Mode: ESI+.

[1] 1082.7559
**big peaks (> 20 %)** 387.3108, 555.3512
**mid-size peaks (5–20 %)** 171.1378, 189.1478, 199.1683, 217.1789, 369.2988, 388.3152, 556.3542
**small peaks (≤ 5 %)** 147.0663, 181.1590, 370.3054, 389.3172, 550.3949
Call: Best ion formula, uncertain: C56H108NO18+. Another ion of the same compound would help confirm this. Some main peaks are unassigned, so the spectrum may be mixed. tR 490 s.

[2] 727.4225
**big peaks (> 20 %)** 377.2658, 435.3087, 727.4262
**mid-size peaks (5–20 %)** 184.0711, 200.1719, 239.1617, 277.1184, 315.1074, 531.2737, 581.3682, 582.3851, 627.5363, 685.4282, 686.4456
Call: Neutral losses: C6H10O4 to 581.3682. tR 476 s.

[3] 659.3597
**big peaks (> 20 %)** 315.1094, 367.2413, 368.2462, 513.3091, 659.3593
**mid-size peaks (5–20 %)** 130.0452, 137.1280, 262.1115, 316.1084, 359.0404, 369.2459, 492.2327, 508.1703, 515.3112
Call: Best ion formula, uncertain: C31H56NaO13+. A better scan would help confirm this. tR 395 s.

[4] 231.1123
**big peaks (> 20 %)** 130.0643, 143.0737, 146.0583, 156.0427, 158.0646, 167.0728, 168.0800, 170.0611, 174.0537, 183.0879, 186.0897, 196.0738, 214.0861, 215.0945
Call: Neutral losses: NH3 to 214.0861, H2O + NH3 to 196.0738, CH3NO to 186.0897. Fragments: 214.0861 C13H12NO2+, 174.0537 C10H8NO2+, 170.0611 C11H8NO+, 168.0800 C12H10N+. Ion C13H15N2O2+, likely [M+H]+ of C13H14N2O2; structure open. tR 183 s.

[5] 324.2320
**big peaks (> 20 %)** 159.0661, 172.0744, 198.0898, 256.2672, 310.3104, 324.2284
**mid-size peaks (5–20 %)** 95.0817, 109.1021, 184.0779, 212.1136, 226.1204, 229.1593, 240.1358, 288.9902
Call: Best ion formula, uncertain: C22H30NO+. Some main peaks are unassigned, so the spectrum may be mixed. tR 410 s.

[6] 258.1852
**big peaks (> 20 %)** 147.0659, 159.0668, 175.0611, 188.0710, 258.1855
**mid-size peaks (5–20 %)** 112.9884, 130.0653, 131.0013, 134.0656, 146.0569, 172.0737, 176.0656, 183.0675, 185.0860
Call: Ion C17H24NO+, likely [M+H]+ of C17H23NO; structure open. Some main peaks are unassigned, so the spectrum may be mixed. tR 352 s.

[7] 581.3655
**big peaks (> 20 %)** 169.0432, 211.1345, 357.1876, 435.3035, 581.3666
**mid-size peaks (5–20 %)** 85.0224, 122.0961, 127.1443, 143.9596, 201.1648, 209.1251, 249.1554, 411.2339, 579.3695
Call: Not annotated. tR 503 s.

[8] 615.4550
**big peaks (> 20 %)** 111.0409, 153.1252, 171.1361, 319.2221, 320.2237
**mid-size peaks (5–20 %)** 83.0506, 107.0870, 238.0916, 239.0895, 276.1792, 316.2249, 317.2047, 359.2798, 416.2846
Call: Best ion formula, uncertain: C36H64NaO6+. A better scan would help confirm this. tR 420 s.

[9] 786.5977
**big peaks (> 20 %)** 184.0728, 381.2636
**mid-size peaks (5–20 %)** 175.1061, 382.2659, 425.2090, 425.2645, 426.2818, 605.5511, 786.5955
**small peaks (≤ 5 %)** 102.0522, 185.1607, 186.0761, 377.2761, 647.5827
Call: Assigned ions: 381.2636 C22H37O5+, 184.0728 C5H15NO4P+. Best ion formula, uncertain: C44H85NO8P+. Likely class: Glycerophospholipids. tR 474 s.

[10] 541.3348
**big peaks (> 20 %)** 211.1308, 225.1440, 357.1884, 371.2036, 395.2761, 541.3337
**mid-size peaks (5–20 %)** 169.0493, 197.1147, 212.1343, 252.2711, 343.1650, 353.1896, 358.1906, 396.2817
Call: Neutral losses: C6H10O4 to 395.2761. Main product ions: 211.1308 C10H20NaO3+, 197.1147 C9H18NaO3+, 169.0493 C8H9O4+. Best ion formula, uncertain: C27H50NaO9+. tR 466 s.
Chance of each structure for C27H50O9 [M+Na]+: CCCCCCCC(COC1OC(C)C(O)C(O)C1O)CC(=O)OC(CCCCCCC)CC(=O)O (14%); CCCCCCCC(CC(=O)OC(CCCCCCC)CC(=O)O)OCC1OC(C)C(O)C(O)C1O (14%); CCCCCCCC(CC(=O)O)OC(=O)CC(CCCCCCC)OC1CC(OC)C(O)C(O)C1O (4%); CCCCCCCCC(CC(=O)OC(CCCCCCC)CC(=O)O)OC1OC(C)C(O)C(O)C1O (3%); none of these (65%)

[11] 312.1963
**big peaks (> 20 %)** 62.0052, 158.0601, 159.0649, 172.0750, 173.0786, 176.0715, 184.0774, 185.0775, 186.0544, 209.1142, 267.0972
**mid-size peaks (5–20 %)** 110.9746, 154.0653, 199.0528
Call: Fragment formulas: 186.0544 C11H8NO2+, 176.0715 C10H10NO2+, 172.0750 C11H10NO+, 158.0601 C10H8NO+. Ion formula C20H26NO2+; adduct and structure open. Some main peaks are unassigned, so the spectrum may be mixed. tR 379 s.

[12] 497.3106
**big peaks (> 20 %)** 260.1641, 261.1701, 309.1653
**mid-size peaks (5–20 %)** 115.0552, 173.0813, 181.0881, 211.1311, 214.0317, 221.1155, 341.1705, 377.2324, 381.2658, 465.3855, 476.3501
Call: Fragments with one fitting formula: 115.0552 C9H7+. tR 484 s.

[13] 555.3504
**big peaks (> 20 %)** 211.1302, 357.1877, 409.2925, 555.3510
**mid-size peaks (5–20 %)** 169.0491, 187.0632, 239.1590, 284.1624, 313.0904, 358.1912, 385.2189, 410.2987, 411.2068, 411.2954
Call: Neutral losses: C6H10O4 to 409.2925. Main product ions: 357.1877 C16H30NaO7+, 211.1302 C10H20NaO3+, 169.0491 C8H9O4+. Tentatively CCCCCCCCCC(CC(=O)O)OC(=O)CC(CCCCCCC)OC1OC(C)C(O)C(O)C1O or a related isomer (C28H52O9, [M+Na]+). Likely class: Fatty Acyls. tR 484 s.
Chance of each structure for C28H52O9 [M+Na]+: CCCCCCCCCC(CC(=O)O)OC(=O)CC(CCCCCCC)OC1OC(C)C(O)C(O)C1O (40%); CCCCCCCCCC(CC(=O)OC(CCCCCCC)CC(=O)O)OC1OC(C)C(O)C(O)C1O (15%); none of these (45%)

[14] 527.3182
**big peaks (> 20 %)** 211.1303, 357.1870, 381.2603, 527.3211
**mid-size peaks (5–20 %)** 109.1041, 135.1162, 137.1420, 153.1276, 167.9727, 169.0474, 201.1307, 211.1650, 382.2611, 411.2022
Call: Neutral losses: C6H10O4 to 381.2603. Fragments: 411.2022 C19H32NaO8+, 381.2603 C20H38NaO5+, 357.1870 C16H30NaO7+, 211.1303 C10H20NaO3+. [M+Na]+ of C26H48O9; probably Rha-C10-C10, CCCCCCCC(CC(=O)O)OC(=O)CC(CCCCCCC)OC1OC(C)C(O)C(O)C1O or a near isomer. tR 439 s.
Chance of each structure for C26H48O9 [M+Na]+: Rha-C10-C10, CCCCCCCC(CC(=O)O)OC(=O)CC(CCCCCCC)OC1OC(C)C(O)C(O)C1O (43%); CC1OC(OCCCCCCCCCC(=O)OCCCCCCCCCC(=O)O)C(O)C(O)C1O (8%); none of these (49%)

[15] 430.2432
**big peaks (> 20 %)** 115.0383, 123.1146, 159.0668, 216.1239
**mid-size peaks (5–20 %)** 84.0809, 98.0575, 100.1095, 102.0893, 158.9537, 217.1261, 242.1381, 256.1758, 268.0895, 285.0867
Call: Peaks explained: 216.1239 C10H18NO4+, 115.0383 C5H7O3+. Best ion formula, uncertain: C21H36NO8+. tR 224 s.

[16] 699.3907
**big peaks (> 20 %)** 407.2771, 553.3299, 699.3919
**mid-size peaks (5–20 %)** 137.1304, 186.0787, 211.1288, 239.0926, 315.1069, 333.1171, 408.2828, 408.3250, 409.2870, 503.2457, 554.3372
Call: Neutral losses: C6H10O4 to 553.3299. Ion C34H60NaO13+, likely [M+Na]+ of C34H60O13; structure open. Likely class: Fatty Acyls. A better scan would help confirm this. tR 434 s.
Chance of each structure for C34H60O13 [M+Na]+: CCCCCCCC=CC(CC(=O)O)OC(=O)CC(CCCCCCC)OC1OC(C)C(O)C(O)C1OC1OC(C)C(O)C(O)C1O (in silico) (11%); none of these (89%)

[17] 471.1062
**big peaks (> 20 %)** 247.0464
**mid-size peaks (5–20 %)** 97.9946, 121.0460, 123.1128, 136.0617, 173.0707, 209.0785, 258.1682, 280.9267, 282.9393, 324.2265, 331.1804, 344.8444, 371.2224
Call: Ion formula C26H16N4NaO4+; adduct and structure open. A better scan would help confirm this. tR 289 s.

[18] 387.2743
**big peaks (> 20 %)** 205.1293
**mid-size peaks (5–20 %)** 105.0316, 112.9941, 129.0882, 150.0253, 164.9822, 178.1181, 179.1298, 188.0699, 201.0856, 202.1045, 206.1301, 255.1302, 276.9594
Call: Ion formula C20H36N4NaO2+; adduct and structure open. A better scan would help confirm this. tR 240 s.

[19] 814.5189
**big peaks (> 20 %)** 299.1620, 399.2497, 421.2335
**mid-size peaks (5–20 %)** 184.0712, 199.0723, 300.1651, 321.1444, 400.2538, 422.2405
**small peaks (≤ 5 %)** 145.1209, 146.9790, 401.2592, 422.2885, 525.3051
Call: Tentatively Tri(butoxyethyl)phosphate, CCCCOCCOP(=O)(OCCOCCCC)OCCOCCCC or a related isomer (C18H39O7P, [2M+NH4]+). Another ion of the same compound would help confirm this. tR 426 s.

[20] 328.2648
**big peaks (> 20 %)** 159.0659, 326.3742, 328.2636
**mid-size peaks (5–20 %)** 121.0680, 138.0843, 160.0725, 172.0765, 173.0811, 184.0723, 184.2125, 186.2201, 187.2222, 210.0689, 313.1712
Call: Ion formula C22H34NO+; adduct and structure open. A better scan would help confirm this. tR 471 s.

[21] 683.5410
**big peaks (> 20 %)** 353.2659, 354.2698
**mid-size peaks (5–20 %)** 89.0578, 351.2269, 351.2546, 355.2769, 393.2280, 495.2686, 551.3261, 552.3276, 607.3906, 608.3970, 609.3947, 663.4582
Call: Ion formula C38H76NaO8+; adduct and structure open. A better scan would help confirm this. tR 501 s.

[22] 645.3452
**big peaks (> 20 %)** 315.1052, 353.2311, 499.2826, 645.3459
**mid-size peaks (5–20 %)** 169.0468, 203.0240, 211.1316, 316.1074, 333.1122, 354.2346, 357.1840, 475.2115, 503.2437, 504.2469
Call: Ion C30H54NaO13+, likely [M+Na]+ of C30H54O13; structure open. tR 376 s.
Chance of each structure for C30H54O13 [M+Na]+: CCCCCCCC(CC(=O)O)OC(=O)CC(CCCCC)OC1OC(C)C(O)C(O)C1OC1OC(C)C(O)C(O)C1O (39%); CCCCCCCC(CC(=O)OC(CCCCC)CC(=O)O)OC1OC(C)C(O)C(O)C1OC1OC(C)C(O)C(O)C1O (5%); none of these (56%)

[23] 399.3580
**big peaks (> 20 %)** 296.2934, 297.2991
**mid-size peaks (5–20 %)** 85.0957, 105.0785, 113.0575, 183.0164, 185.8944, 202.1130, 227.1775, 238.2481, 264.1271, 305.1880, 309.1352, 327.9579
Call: Ion C23H47N2O3+, likely [M+H]+ of C23H46N2O3; structure open. Likely class: Carboxylic acids and derivatives. tR 403 s.
Chance of each structure for C23H46N2O3 [M+H]+: pendecamaine, CCCCCCCCCCCCCCCC(=O)NCCC[N+](C)(C)CC(=O)[O-] (49%); none of these (51%)

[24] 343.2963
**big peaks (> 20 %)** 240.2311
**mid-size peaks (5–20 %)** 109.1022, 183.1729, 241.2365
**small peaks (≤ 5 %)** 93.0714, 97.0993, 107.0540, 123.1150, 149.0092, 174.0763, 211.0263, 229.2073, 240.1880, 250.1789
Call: Ion formula C19H39N2O3+; adduct and structure open. Likely class: Carboxylic acids and derivatives. A better scan would help confirm this. tR 325 s.

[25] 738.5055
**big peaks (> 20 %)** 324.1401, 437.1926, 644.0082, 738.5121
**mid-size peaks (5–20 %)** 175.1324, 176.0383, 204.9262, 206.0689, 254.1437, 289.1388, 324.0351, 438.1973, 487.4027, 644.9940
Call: Best ion formula, uncertain: C41H73NO8P+. tR 372 s.

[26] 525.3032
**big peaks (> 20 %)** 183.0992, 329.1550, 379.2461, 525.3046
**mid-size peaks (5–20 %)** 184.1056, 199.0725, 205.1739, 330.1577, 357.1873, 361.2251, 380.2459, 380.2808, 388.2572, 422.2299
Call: Neutral losses: C6H10O4 to 379.2461. tR 427 s.

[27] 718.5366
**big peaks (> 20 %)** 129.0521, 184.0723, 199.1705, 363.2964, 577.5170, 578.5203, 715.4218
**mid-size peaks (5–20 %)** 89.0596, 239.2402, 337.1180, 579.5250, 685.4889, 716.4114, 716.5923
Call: Neutral losses: C2H8NO4P to 577.5170. Main product ions: 577.5170 C37H69O4+, 199.1705 C12H23O2+, 184.0723 C5H15NO4P+. Best ion formula, uncertain: C39H77NO8P+. tR 479 s.

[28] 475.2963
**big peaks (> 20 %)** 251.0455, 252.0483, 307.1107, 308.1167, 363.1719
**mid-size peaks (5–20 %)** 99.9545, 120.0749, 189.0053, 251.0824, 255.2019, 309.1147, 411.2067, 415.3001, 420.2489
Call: Fragment formulas: 363.1719 C20H28O4P+, 251.0455 C12H12O4P+. Ion C28H44O4P+, likely [M+H]+ of C28H43O4P; structure open. Likely class: Organic phosphoric acids and derivatives. tR 492 s.
Chance of each structure for C28H43O4P [M+H]+: CC(C)(C)CC(C)(C)c1ccc(OP(=O)(O)Oc2ccc(C(C)(C)CC(C)(C)C)cc2)cc1 (35%); bis(4-tert-butylphenyl) 2-ethylhexyl phosphate, CCCCC(CC)COP(=O)(Oc1ccc(C(C)(C)C)cc1)Oc1ccc(C(C)(C)C)cc1 (16%); bis(2,4-ditert-butylphenyl) hydrogen phosphate, CC(C)(C)c1ccc(OP(=O)(O)Oc2ccc(C(C)(C)C)cc2C(C)(C)C)c(C(C)(C)C)c1 (6%); bis(4-octylphenyl) hydrogen phosphate, CCCCCCCCc1ccc(OP(=O)(O)Oc2ccc(CCCCCCCC)cc2)cc1 (5%); bis[4-(2-methylheptan-2-yl)phenyl] hydrogen phosphate, CCCCCC(C)(C)c1ccc(OP(=O)(O)Oc2ccc(C(C)(C)CCCCC)cc2)cc1 (3%); none of these (35%)

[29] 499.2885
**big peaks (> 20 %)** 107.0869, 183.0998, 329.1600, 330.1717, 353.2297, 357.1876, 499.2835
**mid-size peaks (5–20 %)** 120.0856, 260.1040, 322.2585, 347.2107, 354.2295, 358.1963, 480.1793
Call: Neutral losses: C6H10O4 to 353.2297. Ion formula C24H44NaO9+; adduct and structure open. A better scan would help confirm this. tR 399 s.

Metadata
Source given for the study: Homo sapiens
MS platform: maXis
Preparation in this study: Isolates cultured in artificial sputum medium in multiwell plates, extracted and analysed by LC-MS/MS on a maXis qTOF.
Material: culture
Medium: artificial sputum medium
Study: CF Strains ASM Media
